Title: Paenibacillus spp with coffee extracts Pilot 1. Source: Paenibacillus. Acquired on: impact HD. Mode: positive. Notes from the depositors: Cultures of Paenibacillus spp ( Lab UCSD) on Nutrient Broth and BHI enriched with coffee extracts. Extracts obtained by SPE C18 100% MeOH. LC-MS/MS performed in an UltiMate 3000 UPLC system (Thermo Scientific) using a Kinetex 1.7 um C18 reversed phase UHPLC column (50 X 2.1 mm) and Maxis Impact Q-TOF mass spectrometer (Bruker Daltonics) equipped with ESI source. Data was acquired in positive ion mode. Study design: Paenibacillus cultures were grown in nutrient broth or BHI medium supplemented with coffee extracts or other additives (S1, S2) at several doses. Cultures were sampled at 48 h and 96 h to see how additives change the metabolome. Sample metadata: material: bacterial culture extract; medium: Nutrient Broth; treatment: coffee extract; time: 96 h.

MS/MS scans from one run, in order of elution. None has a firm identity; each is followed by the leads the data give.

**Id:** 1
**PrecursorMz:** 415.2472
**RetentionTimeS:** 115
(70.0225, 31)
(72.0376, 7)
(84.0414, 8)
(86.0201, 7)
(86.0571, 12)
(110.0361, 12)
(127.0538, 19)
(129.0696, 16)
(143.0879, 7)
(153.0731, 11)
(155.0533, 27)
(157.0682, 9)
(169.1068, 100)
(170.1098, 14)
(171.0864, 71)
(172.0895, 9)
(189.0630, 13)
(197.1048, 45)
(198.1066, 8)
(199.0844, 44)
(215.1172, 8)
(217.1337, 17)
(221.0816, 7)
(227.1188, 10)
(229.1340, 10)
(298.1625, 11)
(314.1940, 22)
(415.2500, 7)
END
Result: Small ions: 127.0538 C10H7+. No formula scored well. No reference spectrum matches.

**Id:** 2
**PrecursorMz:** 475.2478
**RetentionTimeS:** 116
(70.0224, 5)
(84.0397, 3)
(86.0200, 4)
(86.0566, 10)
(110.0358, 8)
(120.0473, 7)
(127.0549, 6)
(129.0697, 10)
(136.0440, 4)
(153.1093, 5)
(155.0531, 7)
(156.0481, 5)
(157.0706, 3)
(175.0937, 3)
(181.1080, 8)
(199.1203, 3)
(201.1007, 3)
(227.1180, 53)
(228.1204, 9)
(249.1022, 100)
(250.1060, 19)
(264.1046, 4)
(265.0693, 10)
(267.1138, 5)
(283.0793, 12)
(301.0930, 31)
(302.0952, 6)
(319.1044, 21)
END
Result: Small ions: 127.0549 C10H7+. No formula scored well. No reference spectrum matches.

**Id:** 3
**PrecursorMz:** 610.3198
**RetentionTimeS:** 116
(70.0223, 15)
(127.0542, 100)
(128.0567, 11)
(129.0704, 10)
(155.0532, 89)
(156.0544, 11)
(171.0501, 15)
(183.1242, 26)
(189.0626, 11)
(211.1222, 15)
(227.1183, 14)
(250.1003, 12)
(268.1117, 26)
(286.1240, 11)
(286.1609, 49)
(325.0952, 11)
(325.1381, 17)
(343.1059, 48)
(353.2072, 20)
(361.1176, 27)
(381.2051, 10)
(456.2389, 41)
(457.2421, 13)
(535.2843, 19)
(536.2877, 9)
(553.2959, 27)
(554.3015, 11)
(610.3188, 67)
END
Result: Mass differences fit C2H5NO2 to 535.2843. Small ions: 127.0542 C10H7+. No formula scored well. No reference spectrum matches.

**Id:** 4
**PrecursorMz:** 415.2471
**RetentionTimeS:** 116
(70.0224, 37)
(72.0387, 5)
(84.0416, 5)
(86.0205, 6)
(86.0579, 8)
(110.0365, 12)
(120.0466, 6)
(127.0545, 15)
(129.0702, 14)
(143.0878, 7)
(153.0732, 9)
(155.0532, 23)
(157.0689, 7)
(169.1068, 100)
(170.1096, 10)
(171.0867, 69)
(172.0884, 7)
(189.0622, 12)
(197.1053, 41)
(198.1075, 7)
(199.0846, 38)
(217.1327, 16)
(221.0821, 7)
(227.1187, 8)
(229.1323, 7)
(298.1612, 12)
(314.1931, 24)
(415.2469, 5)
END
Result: Small ions: 127.0545 C10H7+. No formula scored well. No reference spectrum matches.

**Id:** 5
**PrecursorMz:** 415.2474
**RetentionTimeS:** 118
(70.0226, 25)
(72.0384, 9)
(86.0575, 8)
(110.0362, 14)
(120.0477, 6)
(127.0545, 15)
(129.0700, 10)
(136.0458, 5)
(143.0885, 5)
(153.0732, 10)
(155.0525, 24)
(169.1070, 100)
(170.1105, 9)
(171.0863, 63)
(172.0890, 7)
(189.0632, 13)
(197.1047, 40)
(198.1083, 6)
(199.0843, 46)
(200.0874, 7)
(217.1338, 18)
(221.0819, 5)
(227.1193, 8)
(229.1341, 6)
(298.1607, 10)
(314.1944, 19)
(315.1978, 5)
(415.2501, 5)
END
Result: Small ions: 127.0545 C10H7+. No formula scored well. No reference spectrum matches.

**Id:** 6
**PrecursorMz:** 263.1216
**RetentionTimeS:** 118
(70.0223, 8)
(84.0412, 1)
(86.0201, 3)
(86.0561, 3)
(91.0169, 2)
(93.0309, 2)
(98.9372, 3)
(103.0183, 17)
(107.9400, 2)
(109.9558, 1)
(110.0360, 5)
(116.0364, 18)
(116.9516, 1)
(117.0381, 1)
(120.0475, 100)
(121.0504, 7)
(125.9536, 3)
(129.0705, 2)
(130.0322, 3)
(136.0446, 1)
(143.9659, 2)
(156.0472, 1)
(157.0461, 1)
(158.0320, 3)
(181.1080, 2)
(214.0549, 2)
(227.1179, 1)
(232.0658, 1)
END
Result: Ranked ion formulas (unconfirmed): C14H19N2OS+ 0.40. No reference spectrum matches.

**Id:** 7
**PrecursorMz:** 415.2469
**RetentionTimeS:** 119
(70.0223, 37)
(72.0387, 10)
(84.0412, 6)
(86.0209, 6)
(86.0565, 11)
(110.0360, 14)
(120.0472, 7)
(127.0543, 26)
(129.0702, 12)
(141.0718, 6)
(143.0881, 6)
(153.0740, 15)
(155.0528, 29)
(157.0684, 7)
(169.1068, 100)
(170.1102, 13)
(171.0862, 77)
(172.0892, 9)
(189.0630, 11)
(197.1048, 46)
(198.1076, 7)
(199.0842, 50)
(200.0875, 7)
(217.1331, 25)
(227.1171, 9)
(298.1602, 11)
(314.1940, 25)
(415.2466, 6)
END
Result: Small ions: 127.0543 C10H7+. No formula scored well. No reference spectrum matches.

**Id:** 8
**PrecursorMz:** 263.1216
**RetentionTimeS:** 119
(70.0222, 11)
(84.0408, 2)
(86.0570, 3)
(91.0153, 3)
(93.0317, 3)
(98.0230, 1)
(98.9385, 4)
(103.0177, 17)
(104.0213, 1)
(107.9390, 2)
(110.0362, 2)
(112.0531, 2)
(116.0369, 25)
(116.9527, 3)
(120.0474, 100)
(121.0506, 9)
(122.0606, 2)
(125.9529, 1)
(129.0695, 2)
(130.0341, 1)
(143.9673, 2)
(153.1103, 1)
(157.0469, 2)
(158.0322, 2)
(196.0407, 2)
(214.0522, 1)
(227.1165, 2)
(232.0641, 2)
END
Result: Ranked ion formulas (unconfirmed): C14H19N2OS+ 0.35. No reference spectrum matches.

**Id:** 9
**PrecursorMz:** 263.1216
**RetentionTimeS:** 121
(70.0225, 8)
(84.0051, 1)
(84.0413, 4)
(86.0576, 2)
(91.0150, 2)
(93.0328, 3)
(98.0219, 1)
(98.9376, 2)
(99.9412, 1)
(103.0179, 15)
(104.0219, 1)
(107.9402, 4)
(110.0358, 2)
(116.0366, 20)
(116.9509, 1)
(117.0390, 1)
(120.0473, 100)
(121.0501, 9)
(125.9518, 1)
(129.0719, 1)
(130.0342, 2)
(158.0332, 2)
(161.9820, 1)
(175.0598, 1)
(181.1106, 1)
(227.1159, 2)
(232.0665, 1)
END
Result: Ranked ion formulas (unconfirmed): C14H19N2OS+ 0.39. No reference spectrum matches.

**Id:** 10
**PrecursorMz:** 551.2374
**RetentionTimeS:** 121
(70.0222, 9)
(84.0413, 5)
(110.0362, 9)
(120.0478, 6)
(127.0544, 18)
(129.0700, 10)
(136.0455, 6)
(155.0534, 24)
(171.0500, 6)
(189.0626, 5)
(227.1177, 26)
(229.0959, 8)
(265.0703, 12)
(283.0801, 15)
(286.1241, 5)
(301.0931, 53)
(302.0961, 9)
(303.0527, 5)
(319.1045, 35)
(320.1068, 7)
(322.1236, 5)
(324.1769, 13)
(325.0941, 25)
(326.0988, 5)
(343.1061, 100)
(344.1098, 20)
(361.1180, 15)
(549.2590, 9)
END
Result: Small ions: 127.0544 C10H7+. No formula scored well. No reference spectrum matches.

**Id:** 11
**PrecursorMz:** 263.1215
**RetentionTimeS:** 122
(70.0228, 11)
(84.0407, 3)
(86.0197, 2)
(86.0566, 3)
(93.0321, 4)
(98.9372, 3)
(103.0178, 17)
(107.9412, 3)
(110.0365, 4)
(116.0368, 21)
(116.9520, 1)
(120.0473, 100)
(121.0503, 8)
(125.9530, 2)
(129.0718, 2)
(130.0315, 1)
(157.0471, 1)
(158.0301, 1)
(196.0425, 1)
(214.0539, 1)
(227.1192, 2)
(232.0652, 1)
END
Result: Ranked ion formulas (unconfirmed): C14H19N2OS+ 0.12. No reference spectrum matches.

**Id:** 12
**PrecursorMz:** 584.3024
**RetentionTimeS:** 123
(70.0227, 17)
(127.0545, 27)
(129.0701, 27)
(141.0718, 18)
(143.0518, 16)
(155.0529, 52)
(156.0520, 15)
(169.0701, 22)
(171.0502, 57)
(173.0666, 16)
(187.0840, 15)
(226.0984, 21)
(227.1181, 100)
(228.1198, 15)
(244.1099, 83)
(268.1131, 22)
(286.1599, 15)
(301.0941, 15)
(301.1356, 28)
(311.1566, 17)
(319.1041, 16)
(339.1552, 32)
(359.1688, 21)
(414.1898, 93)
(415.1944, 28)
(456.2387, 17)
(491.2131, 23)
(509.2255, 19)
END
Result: Small ions: 127.0545 C10H7+. No formula scored well. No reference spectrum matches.

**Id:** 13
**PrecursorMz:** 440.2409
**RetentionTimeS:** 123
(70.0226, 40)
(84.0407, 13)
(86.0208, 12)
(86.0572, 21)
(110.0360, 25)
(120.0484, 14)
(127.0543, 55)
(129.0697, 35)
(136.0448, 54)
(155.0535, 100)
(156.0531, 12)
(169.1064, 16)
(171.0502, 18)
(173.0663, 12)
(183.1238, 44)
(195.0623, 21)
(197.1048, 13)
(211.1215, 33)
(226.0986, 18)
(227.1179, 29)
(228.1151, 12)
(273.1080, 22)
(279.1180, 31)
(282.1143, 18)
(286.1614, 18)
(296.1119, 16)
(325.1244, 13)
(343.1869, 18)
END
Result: Small ions: 127.0543 C10H7+. No formula scored well. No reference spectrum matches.

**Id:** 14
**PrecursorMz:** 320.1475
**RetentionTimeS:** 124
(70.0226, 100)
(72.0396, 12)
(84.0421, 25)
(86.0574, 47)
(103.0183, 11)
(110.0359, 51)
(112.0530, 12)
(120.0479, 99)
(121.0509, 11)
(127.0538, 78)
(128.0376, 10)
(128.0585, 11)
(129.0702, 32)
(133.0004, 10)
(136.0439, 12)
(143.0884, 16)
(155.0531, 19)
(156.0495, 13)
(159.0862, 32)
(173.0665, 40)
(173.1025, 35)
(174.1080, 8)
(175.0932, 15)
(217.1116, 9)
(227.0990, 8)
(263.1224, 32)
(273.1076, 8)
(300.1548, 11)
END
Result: Small ions: 173.1025 C6H13N4O2+, 127.0538 C10H7+. No formula scored well. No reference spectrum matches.

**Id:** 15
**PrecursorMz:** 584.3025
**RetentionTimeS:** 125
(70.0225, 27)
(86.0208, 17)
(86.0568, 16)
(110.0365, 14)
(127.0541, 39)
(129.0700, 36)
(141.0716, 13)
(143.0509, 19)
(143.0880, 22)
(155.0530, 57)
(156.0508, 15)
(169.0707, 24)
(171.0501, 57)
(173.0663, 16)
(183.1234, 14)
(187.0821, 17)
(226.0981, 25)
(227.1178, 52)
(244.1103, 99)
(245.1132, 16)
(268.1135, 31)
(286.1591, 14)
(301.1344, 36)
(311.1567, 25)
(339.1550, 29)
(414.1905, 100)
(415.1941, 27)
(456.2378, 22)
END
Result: Small ions: 127.0541 C10H7+. No formula scored well. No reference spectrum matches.

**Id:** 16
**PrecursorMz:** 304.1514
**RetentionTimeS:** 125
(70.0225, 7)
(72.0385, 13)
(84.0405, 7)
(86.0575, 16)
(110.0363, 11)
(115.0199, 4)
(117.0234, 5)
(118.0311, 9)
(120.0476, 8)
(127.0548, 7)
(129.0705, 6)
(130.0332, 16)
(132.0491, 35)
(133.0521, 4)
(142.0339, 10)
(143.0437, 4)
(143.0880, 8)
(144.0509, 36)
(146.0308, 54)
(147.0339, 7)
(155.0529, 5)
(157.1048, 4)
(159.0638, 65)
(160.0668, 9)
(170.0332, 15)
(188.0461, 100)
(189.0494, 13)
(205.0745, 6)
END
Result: No formula scored well. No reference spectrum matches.

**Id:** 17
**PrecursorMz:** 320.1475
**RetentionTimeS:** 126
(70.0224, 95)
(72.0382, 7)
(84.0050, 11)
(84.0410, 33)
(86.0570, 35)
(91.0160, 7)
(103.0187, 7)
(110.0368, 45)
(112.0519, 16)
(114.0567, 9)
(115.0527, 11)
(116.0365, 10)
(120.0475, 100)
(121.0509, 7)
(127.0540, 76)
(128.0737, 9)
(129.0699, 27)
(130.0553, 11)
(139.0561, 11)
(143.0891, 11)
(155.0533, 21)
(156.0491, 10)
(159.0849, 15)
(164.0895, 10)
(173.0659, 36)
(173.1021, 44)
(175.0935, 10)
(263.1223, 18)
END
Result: Small ions: 127.0540 C10H7+. No formula scored well. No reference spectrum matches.

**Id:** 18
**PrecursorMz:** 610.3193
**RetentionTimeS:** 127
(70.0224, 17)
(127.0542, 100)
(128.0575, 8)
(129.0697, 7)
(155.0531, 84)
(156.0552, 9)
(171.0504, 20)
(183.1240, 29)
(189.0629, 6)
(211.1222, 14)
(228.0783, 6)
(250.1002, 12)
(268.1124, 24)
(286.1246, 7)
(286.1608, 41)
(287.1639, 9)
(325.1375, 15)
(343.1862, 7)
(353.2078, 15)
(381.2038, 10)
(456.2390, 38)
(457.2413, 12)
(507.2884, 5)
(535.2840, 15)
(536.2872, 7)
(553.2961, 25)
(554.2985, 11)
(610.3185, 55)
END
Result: Mass differences fit C2H5NO2 to 535.2840. Small ions: 127.0542 C10H7+. No formula scored well. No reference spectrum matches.

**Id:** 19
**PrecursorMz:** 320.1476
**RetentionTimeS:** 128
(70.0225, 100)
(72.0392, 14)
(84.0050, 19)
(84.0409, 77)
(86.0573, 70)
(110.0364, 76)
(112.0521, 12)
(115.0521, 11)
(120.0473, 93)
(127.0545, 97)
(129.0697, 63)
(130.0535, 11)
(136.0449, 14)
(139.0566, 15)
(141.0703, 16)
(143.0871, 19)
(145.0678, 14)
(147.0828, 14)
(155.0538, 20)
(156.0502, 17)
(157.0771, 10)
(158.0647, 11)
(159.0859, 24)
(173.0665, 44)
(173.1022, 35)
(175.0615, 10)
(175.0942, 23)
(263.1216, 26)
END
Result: Small ions: 141.0703 C11H9+, 127.0545 C10H7+. No formula scored well. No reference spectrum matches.
